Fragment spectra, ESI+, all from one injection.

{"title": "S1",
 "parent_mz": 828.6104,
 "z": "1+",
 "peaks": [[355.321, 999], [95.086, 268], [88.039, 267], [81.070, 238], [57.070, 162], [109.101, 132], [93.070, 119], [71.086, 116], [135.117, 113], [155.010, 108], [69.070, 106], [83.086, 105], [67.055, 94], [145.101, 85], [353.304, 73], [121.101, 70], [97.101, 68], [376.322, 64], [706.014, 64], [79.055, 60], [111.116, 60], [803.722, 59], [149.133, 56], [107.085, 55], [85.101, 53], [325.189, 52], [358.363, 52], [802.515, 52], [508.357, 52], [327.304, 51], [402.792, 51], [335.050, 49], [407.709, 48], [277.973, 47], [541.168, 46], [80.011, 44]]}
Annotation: A weak lead: PS O-40:3, C46H86NO9P, [M+H]+. Elutes at 8.4 min.
Peak assignments: 57.070 C4H9+; 67.055 C5H7+; 69.070 C5H9+; 71.086 C5H11+; 79.055 C6H7+; 81.070 C6H9+; 83.086 C6H11+; 85.101 C6H13+; 88.039 C3H6NO2+; 93.070 C7H9+; 95.086 C7H11+; 97.101 C7H13+; 107.085 C8H11+; 109.101 C8H13+; 111.116 C8H15+; 121.101 C9H13+; 135.117 C10H15+; 145.101 C11H13+; 149.133 C11H17+; 155.010 C3H8O5P+; 327.304 C24H39+; 353.304 C22H41O3+; 355.321 C22H43O3+; 376.322 C24H42NO2+

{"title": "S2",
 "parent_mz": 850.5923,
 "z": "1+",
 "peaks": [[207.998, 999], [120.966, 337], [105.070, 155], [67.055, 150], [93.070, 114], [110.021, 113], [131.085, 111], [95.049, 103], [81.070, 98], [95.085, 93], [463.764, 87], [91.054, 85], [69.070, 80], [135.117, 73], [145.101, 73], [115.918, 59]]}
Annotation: Low-mass fragments fit 145.101 C11H13+, 135.117 C10H15+, 131.085 C10H11+, 105.070 C8H9+, 95.085 C7H11+, 95.049 C6H7O+, 93.070 C7H9+, 91.054 C7H7+, 81.070 C6H9+, 69.070 C5H9+, 67.055 C5H7+. Elutes at 9.0 min.

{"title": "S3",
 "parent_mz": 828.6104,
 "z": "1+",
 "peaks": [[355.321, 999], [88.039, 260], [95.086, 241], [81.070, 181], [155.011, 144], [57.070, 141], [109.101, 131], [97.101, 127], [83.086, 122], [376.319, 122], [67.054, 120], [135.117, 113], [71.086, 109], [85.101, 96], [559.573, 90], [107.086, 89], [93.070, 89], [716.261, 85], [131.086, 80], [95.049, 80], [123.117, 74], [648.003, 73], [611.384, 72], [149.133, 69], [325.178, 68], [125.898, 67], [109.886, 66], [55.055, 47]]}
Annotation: A weak lead: PS O-40:3, C46H86NO9P, [M+H]+. Elutes at 9.1 min.
Peak assignments: 55.055 C4H7+; 57.070 C4H9+; 67.054 C5H7+; 71.086 C5H11+; 81.070 C6H9+; 83.086 C6H11+; 85.101 C6H13+; 88.039 C3H6NO2+; 93.070 C7H9+; 95.049 C6H7O+; 95.086 C7H11+; 97.101 C7H13+; 107.086 C8H11+; 109.101 C8H13+; 123.117 C9H15+; 131.086 C10H11+; 135.117 C10H15+; 149.133 C11H17+; 155.011 C3H8O5P+; 355.321 C22H43O3+

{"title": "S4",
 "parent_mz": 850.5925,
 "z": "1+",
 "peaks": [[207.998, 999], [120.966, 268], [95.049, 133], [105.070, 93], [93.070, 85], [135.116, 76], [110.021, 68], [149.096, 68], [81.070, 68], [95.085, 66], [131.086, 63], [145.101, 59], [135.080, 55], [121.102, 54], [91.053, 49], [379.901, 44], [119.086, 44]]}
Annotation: Low-mass fragments fit 149.096 C10H13O+, 145.101 C11H13+, 135.116 C10H15+, 135.080 C9H11O+, 131.086 C10H11+, 105.070 C8H9+, 95.085 C7H11+, 95.049 C6H7O+, 93.070 C7H9+, 81.070 C6H9+. Elutes at 11.8 min.

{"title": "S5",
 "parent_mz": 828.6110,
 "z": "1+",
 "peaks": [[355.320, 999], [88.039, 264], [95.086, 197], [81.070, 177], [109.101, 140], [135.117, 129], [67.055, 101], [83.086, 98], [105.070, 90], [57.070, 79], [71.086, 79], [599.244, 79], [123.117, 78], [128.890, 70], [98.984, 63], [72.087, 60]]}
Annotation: A weak lead: PS O-40:3, C46H86NO9P, [M+H]+. Elutes at 11.8 min.
Peak assignments: 57.070 C4H9+; 67.055 C5H7+; 71.086 C5H11+; 81.070 C6H9+; 83.086 C6H11+; 88.039 C3H6NO2+; 95.086 C7H11+; 98.984 H4O4P+; 105.070 C8H9+; 109.101 C8H13+; 123.117 C9H15+; 135.117 C10H15+; 355.320 C22H43O3+

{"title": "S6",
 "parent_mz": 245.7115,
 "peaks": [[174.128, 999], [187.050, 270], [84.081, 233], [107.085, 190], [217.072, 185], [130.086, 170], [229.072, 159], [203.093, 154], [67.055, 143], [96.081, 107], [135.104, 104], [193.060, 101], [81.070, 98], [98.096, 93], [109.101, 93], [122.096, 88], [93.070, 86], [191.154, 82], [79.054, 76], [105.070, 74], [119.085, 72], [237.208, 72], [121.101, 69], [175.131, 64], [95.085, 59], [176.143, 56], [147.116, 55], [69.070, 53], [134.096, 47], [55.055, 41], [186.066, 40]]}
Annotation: No confident match or formula. Elutes at 11.9 min.

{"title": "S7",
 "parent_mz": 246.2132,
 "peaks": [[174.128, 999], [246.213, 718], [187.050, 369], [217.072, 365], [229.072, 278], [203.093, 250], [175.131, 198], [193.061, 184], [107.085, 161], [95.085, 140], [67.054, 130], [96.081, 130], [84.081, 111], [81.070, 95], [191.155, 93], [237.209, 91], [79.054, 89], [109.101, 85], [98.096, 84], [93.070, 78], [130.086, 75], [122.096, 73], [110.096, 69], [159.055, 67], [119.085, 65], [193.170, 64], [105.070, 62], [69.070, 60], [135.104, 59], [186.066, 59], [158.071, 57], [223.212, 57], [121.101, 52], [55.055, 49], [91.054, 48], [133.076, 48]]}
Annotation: Not annotated. Elutes at 11.9 min.

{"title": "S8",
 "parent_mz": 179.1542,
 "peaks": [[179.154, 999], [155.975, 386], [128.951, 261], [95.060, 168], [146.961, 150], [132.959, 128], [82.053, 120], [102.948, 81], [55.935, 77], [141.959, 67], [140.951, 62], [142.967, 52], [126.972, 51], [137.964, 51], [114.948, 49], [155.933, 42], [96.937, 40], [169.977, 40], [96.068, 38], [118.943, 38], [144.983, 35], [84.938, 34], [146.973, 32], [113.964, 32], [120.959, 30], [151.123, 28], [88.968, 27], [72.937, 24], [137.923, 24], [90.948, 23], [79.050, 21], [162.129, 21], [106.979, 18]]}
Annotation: Ion formula probably C11H19N2+. Elutes at 11.9 min.

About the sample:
Source given for the study: environmental samples
Mass spectrometer: Q Exactive
Method: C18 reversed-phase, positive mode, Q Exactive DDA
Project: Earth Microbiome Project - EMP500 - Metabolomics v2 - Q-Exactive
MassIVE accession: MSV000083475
